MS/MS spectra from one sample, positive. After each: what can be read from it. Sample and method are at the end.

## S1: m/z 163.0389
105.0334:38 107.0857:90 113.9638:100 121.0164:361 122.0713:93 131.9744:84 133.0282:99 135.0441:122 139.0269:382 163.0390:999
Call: Best ion formula, uncertain: C9H7O3+. tR 4.9 min.

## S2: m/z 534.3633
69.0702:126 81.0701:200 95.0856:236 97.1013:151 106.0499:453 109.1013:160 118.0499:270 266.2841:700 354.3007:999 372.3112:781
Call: C27H52NO9+; most likely C27H51NO9 as [M+H]+. No structure assigned. tR 4.2 min.
Fragment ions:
69.0702 C5H9+
81.0701 C6H9+
95.0856 C7H11+
97.1013 C7H13+
106.0499 C3H8NO3+
109.1013 C8H13+
118.0499 C4H8NO3+
266.2841 C18H36N+
354.3007 C21H40NO3+
372.3112 C21H42NO4+

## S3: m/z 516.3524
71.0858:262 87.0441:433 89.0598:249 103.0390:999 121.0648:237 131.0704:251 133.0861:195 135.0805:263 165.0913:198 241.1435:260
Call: [M+NH4]+ of C27H46O8; a weak lead is CCCCCCCCCc1ccc(OCCOCCOCCOCCOCCOCC(=O)O)cc1 or something close to it. tR 4.8 min.
Fragment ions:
71.0858 C5H11+
87.0441 C4H7O2+
103.0390 C4H7O3+
121.0648 C8H9O+
131.0704 C6H11O3+
135.0805 C9H11O+
165.0913 C10H13O2+
241.1435 C13H21O4+
Structure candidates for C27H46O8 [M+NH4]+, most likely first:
34% CCCCCCCCCc1ccc(OCCOCCOCCOCCOCCOCC(=O)O)cc1
3% CCCCCCC(C)(C)c1ccc(OCCOCCOCCOCCOCCOCC(=O)O)cc1 (in silico)
63% none of these

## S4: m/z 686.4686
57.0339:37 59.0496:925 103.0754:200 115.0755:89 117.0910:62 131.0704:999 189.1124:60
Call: C33H68NO13+; most likely C33H64O13 as [M+NH4]+. No structure assigned. tR 4.0 min.
Fragment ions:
59.0496 C3H7O+
103.0754 C5H11O2+
115.0755 C6H11O2+
117.0910 C6H13O2+
131.0704 C6H11O3+
189.1124 C9H17O4+

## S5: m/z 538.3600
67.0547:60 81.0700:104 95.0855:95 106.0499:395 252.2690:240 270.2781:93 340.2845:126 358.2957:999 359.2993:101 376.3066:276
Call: A weak lead: HexCer 20:0;O4, C26H51NO10, [M+H]+. tR 3.8 min.
Fragment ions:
67.0547 C5H7+
81.0700 C6H9+
95.0855 C7H11+
106.0499 C3H8NO3+
252.2690 C17H34N+
270.2781 C17H36NO+
340.2845 C20H38NO3+
358.2957 C20H40NO4+
376.3066 C20H42NO5+

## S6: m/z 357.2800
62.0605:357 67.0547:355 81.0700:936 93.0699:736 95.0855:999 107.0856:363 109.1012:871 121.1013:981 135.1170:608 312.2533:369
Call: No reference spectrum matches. No formula scored well. Fragments with one fitting formula: 135.1170 C10H15+, 121.1013 C9H13+, 109.1012 C8H13+, 107.0856 C8H11+, 95.0855 C7H11+, 93.0699 C7H9+, 81.0700 C6H9+, 67.0547 C5H7+, 62.0605 C2H8NO+. tR 3.7 min.

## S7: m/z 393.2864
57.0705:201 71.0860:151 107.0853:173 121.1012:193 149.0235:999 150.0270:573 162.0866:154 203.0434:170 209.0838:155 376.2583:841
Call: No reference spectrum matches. No formula scored well. Fragments with one fitting formula: 121.1012 C9H13+, 107.0853 C8H11+, 71.0860 C5H11+, 57.0705 C4H9+. tR 3.8 min.

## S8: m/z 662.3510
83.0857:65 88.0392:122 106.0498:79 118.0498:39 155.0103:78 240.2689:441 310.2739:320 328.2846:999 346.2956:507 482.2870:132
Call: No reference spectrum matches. No formula scored well. Mass differences fit C6H12O6 to 482.2870. Fragments with one fitting formula: 106.0498 C3H8NO3+, 88.0392 C3H6NO2+, 83.0857 C6H11+. tR 3.7 min.

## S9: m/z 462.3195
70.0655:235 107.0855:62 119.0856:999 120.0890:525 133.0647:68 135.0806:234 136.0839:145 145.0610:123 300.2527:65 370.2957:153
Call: Best ion formula, uncertain: C27H44NO5+. A better scan would help confirm this. tR 3.8 min.
Fragment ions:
70.0655 C4H8N+
107.0855 C8H11+
119.0856 C9H11+
133.0647 C9H9O+
135.0806 C9H11O+
300.2527 C17H34NO3+
370.2957 C21H40NO4+ (loss of C6H4O)

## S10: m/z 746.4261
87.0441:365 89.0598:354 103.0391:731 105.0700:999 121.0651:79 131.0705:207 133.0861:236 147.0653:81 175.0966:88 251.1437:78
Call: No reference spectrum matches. Formula candidates: C44H60NO9+, score 0.35. Fragments with one fitting formula: 133.0861 C6H13O3+, 131.0705 C6H11O3+, 121.0651 C8H9O+, 105.0700 C8H9+, 103.0391 C4H7O3+, 89.0598 C4H9O2+, 87.0441 C4H7O2+. Possible markers: 133.0861 (polyethylene glycol unit), 89.0598 (polyethylene glycol unit). tR 5.0 min.

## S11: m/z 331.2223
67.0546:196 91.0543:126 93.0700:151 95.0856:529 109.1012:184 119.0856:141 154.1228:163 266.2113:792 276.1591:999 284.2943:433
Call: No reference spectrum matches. Formula candidates: C16H31N2O5+, score 0.16. Fragments with one fitting formula: 154.1228 C9H16NO+, 119.0856 C9H11+, 109.1012 C8H13+, 95.0856 C7H11+, 93.0700 C7H9+, 91.0543 C7H7+, 67.0546 C5H7+. tR 4.2 min.

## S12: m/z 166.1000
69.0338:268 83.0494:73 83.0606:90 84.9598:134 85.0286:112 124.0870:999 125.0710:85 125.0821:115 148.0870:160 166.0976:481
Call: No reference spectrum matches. No formula scored well. tR 4.7 min.

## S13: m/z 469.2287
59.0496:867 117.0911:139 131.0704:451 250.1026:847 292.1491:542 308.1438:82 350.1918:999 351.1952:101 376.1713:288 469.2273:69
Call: C30H30FN2O2+; most likely C30H29FN2O2 as [M+H]+. No structure assigned. Likely class: Pyrroles. tR 4.6 min.
Fragment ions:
59.0496 C3H7O+
117.0911 C6H13O2+
250.1026 C17H13FN+
292.1491 C20H19FN+
469.2273 C30H30FN2O2+ precursor
Structure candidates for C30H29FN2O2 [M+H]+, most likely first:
20% CC(C)c1c(C(=O)Nc2ccccc2)c(-c2ccccc2)c(-c2ccc(F)cc2)n1CCCC=O (in silico)
80% none of these

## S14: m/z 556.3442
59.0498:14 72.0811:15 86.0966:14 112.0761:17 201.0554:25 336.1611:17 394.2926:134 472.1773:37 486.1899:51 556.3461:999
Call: C27H51NNaO9+; most likely C27H51NO9 as [M+Na]+. No structure assigned. Another ion of the same compound would help confirm this. tR 4.2 min.
Fragment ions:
59.0498 C3H7O+
72.0811 C4H10N+
86.0966 C5H12N+
112.0761 C6H10NO+
201.0554 C12H9O3+
394.2926 C21H41NNaO4+
556.3461 C27H51NNaO9+ precursor

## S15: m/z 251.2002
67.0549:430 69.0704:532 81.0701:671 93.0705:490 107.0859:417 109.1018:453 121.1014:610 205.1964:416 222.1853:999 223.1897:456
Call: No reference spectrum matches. No formula scored well. Fragments with one fitting formula: 121.1014 C9H13+, 109.1018 C8H13+, 107.0859 C8H11+, 93.0705 C7H9+, 81.0701 C6H9+, 69.0704 C5H9+, 67.0549 C5H7+. tR 5.0 min.

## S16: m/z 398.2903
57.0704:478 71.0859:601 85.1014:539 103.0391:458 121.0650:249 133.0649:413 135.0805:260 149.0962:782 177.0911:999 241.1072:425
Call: Best ion formula, uncertain: C22H40NO5+. Another ion of the same compound would help confirm this. tR 5.0 min.
Fragment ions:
57.0704 C4H9+
71.0859 C5H11+
85.1014 C6H13+
103.0391 C4H7O3+
121.0650 C8H9O+
133.0649 C9H9O+
135.0805 C9H11O+
149.0962 C10H13O+
177.0911 C11H13O2+
241.1072 C12H17O5+

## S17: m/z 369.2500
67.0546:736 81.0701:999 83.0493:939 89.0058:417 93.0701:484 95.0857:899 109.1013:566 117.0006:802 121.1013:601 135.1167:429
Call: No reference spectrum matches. Formula candidates: C18H33N4O4+, score 0.23. Fragments with one fitting formula: 135.1167 C10H15+, 121.1013 C9H13+, 109.1013 C8H13+, 95.0857 C7H11+, 93.0701 C7H9+, 83.0493 C5H7O+, 81.0701 C6H9+, 67.0546 C5H7+. tR 4.5 min.

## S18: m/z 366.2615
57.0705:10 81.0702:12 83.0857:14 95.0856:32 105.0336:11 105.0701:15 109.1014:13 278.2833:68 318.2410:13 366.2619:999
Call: Best ion formula, uncertain: C21H36NO4+. A better scan would help confirm this. tR 4.6 min.
Fragment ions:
57.0705 C4H9+
81.0702 C6H9+
83.0857 C6H11+
95.0856 C7H11+
105.0336 C7H5O+
105.0701 C8H9+
109.1014 C8H13+
278.2833 C19H36N+ (loss of C2O4)
366.2619 C21H36NO4+ precursor

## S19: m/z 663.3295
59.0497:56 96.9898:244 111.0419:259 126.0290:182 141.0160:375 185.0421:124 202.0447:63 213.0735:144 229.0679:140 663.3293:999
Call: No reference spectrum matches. No formula scored well. Fragments with one fitting formula: 59.0497 C3H7O+. tR 5.1 min.

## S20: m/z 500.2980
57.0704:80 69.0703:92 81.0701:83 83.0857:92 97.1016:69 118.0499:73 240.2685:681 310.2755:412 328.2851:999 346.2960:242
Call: Best ion formula, uncertain: C27H43NNaO6+. Another ion of the same compound would help confirm this. tR 3.9 min.
Fragment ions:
57.0704 C4H9+
69.0703 C5H9+
81.0701 C6H9+
83.0857 C6H11+
97.1016 C7H13+
118.0499 C4H8NO3+
240.2685 C16H34N+
310.2755 C19H36NO2+
328.2851 C19H38NO3+
346.2960 C19H40NO4+

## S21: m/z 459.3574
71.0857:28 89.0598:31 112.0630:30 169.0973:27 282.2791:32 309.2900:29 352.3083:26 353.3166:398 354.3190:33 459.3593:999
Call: Best ion formula, uncertain: C28H47N2O3+. tR 4.7 min.
Fragment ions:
71.0857 C5H11+
169.0973 C8H13N2O2+
282.2791 C18H36NO+
309.2900 C19H37N2O+
353.3166 C21H41N2O2+
459.3593 C28H47N2O3+ precursor

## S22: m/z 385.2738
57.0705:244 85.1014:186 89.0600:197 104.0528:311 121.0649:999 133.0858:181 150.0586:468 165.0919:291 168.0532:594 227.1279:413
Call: Best ion formula, uncertain: C25H37O3+. May be an in-source fragment. tR 5.0 min.
Fragment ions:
57.0705 C4H9+
85.1014 C6H13+
121.0649 C8H9O+
165.0919 C10H13O2+

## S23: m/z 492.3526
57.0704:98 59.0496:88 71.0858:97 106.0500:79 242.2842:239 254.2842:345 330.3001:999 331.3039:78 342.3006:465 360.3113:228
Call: Best ion formula, uncertain: C25H50NO8+. tR 4.4 min.
Fragment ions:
57.0704 C4H9+
59.0496 C3H7O+
71.0858 C5H11+
106.0500 C3H8NO3+
242.2842 C16H36N+
254.2842 C17H36N+
330.3001 C19H40NO3+
342.3006 C20H40NO3+
360.3113 C20H42NO4+
Structure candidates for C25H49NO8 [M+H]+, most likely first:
16% CCCCCCCCCCCCCCCC(=O)NC(CO)COC1OC(CO)C(O)C(O)C1O
15% CCCCCCCCCCCCCCCC(O)C(COC1OC(CO)C(O)C(O)C1O)NC=O
69% none of these

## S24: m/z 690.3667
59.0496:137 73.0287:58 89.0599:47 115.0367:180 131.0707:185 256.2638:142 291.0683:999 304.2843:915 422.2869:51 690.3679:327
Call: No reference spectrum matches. No formula scored well. Fragments with one fitting formula: 131.0707 C6H11O3+, 73.0287 C3H5O2+, 59.0496 C3H7O+. tR 3.8 min.

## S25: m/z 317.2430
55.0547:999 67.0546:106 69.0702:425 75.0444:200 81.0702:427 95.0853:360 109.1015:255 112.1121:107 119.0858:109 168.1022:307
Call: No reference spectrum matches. Formula candidates: C16H33N2O4+, score 0.59. Top candidate: [M+H]+ of C16H32N2O4. If C16H33N2O4+: main product ions: 168.1022 C9H14NO2+, 119.0858 C9H11+, 112.1121 C7H14N+, 109.1015 C8H13+, 95.0853 C7H11+, 81.0702 C6H9+, 75.0444 C3H7O2+, 69.0702 C5H9+, 67.0546 C5H7+, 55.0547 C4H7+. tR 4.7 min.

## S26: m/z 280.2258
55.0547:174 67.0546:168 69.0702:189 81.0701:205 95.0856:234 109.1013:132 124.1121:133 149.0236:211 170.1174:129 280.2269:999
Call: Best ion formula, uncertain: C17H30NO2+. Another ion of the same compound would help confirm this. tR 4.8 min.
Fragment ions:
55.0547 C4H7+
67.0546 C5H7+
69.0702 C5H9+
81.0701 C6H9+
95.0856 C7H11+
109.1013 C8H13+
124.1121 C8H14N+
170.1174 C9H16NO2+
280.2269 C17H30NO2+ precursor

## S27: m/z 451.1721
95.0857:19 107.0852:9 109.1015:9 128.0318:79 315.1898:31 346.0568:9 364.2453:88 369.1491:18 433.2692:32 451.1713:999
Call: Best ion formula, uncertain: C24H28NaO7+. Another ion of the same compound would help confirm this. tR 4.1 min.

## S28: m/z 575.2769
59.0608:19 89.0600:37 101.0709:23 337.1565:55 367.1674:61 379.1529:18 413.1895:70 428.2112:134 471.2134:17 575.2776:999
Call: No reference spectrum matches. No formula scored well. Fragments with one fitting formula: 101.0709 C4H9N2O+, 89.0600 C4H9O2+, 59.0608 C2H7N2+. Possible markers: 89.0600 (polyethylene glycol unit). tR 5.1 min.

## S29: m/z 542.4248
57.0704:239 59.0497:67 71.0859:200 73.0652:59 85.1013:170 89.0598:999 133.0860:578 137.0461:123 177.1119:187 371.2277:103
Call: [M+NH4]+ of C27H56O9; a weak lead is CCCCCCCCCCCOCCOCCOCCOCCOCCOCCOCCOCCO or something close to it. Likely class: Organooxygen compounds. tR 4.6 min.
Fragment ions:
57.0704 C4H9+
59.0497 C3H7O+
71.0859 C5H11+
73.0652 C4H9O+
85.1013 C6H13+
89.0598 C4H9O2+
133.0860 C6H13O3+
177.1119 C8H17O4+
371.2277 C16H35O9+
Structure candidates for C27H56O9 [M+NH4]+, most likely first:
60% CCCCCCCCCCCOCCOCCOCCOCCOCCOCCOCCOCCO
40% none of these

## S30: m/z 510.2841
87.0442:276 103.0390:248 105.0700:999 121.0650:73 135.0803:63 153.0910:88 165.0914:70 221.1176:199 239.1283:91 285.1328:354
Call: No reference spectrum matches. Formula candidates: C30H40NO6+, score 0.70; C23H45NO9P+, score 0.15. If C30H40NO6+: peaks explained: 285.1328 C14H21O6+, 239.1283 C13H19O4+, 221.1176 C13H17O3+, 165.0914 C10H13O2+, 153.0910 C9H13O2+, 135.0803 C9H11O+, 121.0650 C8H9O+, 105.0700 C8H9+, 103.0390 C4H7O3+, 87.0442 C4H7O2+. tR 4.6 min.

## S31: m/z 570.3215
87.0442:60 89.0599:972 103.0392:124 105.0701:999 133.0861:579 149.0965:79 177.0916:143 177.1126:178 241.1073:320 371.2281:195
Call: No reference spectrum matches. No formula scored well. Fragments with one fitting formula: 149.0965 C10H13O+, 133.0861 C6H13O3+, 105.0701 C8H9+, 103.0392 C4H7O3+, 89.0599 C4H9O2+, 87.0442 C4H7O2+. Possible markers: 133.0861 (polyethylene glycol unit), 89.0599 (polyethylene glycol unit). tR 5.1 min.

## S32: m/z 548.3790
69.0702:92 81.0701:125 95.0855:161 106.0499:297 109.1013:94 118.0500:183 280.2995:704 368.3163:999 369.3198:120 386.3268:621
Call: C28H54NO9+; most likely C28H53NO9 as [M+H]+. No structure assigned. tR 4.4 min.
Fragment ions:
69.0702 C5H9+
81.0701 C6H9+
95.0855 C7H11+
106.0499 C3H8NO3+
109.1013 C8H13+
118.0500 C4H8NO3+
280.2995 C19H38N+
368.3163 C22H42NO3+
386.3268 C22H44NO4+

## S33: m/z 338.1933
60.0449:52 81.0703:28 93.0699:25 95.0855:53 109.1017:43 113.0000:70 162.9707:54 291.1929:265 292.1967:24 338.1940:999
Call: Best ion formula, uncertain: C16H29NNaO5+. tR 4.2 min.

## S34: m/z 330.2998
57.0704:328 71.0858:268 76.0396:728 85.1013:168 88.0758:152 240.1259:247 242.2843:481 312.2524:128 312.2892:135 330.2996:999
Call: C19H40NO3+; most likely C19H39NO3 as [M+H]+. No structure assigned. tR 4.4 min.
Fragment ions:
57.0704 C4H9+
71.0858 C5H11+
76.0396 C2H6NO2+
85.1013 C6H13+
88.0758 C4H10NO+
242.2843 C16H36N+ (loss of C3H4O3)
312.2892 C19H38NO2+ (loss of H2O)
330.2996 C19H40NO3+ precursor
Structure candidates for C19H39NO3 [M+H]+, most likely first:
44% N-hexadecyl-2,3-dihydroxypropanamide, CCCCCCCCCCCCCCCCNC(=O)C(O)CO
56% none of these

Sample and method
Source given for the study: environmental samples
MS platform: Q Exactive
Preparation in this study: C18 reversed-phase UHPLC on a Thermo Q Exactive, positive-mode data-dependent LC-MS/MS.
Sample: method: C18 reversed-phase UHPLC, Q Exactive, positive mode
Project: EMP 500 Metabolomics
